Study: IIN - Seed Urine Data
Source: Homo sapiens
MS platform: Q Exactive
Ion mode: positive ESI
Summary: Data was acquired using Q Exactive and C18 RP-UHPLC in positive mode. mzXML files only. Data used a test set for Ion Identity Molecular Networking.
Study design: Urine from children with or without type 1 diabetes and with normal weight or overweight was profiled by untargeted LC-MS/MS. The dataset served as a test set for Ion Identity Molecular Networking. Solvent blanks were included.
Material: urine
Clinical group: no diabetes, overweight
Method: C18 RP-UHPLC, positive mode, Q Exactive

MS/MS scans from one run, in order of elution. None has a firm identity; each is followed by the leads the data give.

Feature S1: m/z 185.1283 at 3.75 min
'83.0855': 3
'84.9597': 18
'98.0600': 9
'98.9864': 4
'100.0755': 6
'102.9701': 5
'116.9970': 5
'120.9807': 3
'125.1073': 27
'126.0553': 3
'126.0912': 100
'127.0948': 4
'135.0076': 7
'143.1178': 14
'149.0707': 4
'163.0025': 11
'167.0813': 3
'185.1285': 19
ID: C9H17N2O2+; most likely C9H16N2O2 as [M+H]+. No structure assigned.
Chance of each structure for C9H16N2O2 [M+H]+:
N-[3-(2-oxopyrrolidin-1-yl)propyl]acetamide, CC(=O)NCCCN1CCCC1=O 26%
something else 74%
Peaks:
98.0600 = C5H8NO+
100.0755 = C5H10NO+
125.1073 = C7H13N2+
126.0912 = C7H12NO+
143.1178 = C7H15N2O+
185.1285 = precursor

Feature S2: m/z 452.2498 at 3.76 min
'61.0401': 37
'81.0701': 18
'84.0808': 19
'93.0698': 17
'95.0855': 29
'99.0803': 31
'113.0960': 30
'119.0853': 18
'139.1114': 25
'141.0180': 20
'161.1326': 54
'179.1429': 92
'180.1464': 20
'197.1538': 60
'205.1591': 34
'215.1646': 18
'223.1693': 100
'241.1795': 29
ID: Best ion formula, uncertain: C20H38NO10+. This ion alone may not settle the call.
Peaks:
81.0701 = C6H9+
84.0808 = C5H10N+
93.0698 = C7H9+
95.0855 = C7H11+
99.0803 = C6H11O+
113.0960 = C7H13O+
119.0853 = C9H11+
139.1114 = C9H15O+
141.0180 = C6H5O4+
161.1326 = C12H17+
179.1429 = C12H19O+
197.1538 = C12H21O2+
205.1591 = C14H21O+
215.1646 = C12H23O3+
223.1693 = C14H23O2+
241.1795 = C14H25O3+

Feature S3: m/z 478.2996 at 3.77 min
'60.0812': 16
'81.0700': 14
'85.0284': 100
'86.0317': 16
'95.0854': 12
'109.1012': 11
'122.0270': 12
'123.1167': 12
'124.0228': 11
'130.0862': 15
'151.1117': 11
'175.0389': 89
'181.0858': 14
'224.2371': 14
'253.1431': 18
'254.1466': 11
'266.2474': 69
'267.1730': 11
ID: Best ion formula, uncertain: C23H44NO9+.
Peaks:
60.0812 = C3H10N+
81.0700 = C6H9+
85.0284 = C4H5O2+
95.0854 = C7H11+
109.1012 = C8H13+
123.1167 = C9H15+
130.0862 = C6H12NO2+
151.1117 = C10H15O+
175.0389 = C10H7O3+
181.0858 = C10H13O3+
224.2371 = C15H30N+
253.1431 = C14H21O4+
266.2474 = C17H32NO+
